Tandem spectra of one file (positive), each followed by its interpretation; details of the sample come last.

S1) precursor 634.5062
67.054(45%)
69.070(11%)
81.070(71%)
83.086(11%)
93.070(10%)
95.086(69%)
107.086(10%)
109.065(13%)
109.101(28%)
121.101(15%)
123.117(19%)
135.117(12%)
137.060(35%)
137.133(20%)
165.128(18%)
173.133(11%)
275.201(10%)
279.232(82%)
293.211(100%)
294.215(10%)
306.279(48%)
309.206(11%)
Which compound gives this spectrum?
Best ion formula, uncertain: C38H68NO6+. Another ion of the same compound would help confirm this. Confidence 0.63. Elutes at 8.8 min.
Fragment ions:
m/z 67.054 C5H7+
m/z 69.070 C5H9+
m/z 81.070 C6H9+
m/z 83.086 C6H11+
m/z 93.070 C7H9+
m/z 95.086 C7H11+
m/z 107.086 C8H11+
m/z 109.065 C7H9O+
m/z 109.101 C8H13+
m/z 123.117 C9H15+
m/z 135.117 C10H15+
m/z 137.060 C8H9O2+
m/z 137.133 C10H17+
m/z 165.128 C11H17O+
m/z 173.133 C13H17+
m/z 275.201 C18H27O2+
m/z 279.232 C18H31O2+
m/z 293.211 C18H29O3+
m/z 306.279 C20H36NO+
m/z 309.206 C18H29O4+

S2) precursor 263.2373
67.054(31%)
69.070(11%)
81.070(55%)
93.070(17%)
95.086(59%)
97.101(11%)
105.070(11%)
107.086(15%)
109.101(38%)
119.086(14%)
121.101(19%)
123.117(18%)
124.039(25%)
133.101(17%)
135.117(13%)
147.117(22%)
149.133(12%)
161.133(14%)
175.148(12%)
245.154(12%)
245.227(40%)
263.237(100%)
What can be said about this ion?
The ion is C18H31O+. Likely class: Fatty Acyls. Confidence 1.00. Elutes at 8.8 min.
Fragment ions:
m/z 67.054 C5H7+
m/z 69.070 C5H9+
m/z 81.070 C6H9+
m/z 93.070 C7H9+
m/z 95.086 C7H11+
m/z 97.101 C7H13+
m/z 105.070 C8H9+
m/z 107.086 C8H11+
m/z 109.101 C8H13+
m/z 119.086 C9H11+
m/z 123.117 C9H15+
m/z 135.117 C10H15+
m/z 147.117 C11H15+
m/z 149.133 C11H17+
m/z 161.133 C12H17+
m/z 175.148 C13H19+ loss of C5H12O
m/z 245.227 C18H29+ loss of H2O
m/z 263.237 C18H31O+ (precursor)

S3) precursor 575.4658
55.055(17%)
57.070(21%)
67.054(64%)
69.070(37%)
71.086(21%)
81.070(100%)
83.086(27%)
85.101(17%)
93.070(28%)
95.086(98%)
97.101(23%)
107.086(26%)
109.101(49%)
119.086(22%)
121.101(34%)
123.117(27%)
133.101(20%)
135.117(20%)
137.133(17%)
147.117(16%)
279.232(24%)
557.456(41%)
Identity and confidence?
Best ion formula, uncertain: C36H63O5+. Likely class: Glycerolipids. Confidence 0.86. Elutes at 8.8 min.
Fragment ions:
m/z 55.055 C4H7+
m/z 57.070 C4H9+
m/z 67.054 C5H7+
m/z 69.070 C5H9+
m/z 71.086 C5H11+
m/z 81.070 C6H9+
m/z 83.086 C6H11+
m/z 85.101 C6H13+
m/z 93.070 C7H9+
m/z 95.086 C7H11+
m/z 97.101 C7H13+
m/z 107.086 C8H11+
m/z 109.101 C8H13+
m/z 119.086 C9H11+
m/z 123.117 C9H15+
m/z 135.117 C10H15+
m/z 137.133 C10H17+
m/z 147.117 C11H15+
m/z 279.232 C18H31O2+
m/z 557.456 C36H61O4+ loss of H2O

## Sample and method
Organism: Alternaria
Mass spectrometer: Q Exactive
Run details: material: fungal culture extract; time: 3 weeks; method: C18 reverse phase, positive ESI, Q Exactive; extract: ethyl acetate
Study: Chemical and Genetic Fungal Diversity
Tags: LCMS, ALTERNARIA
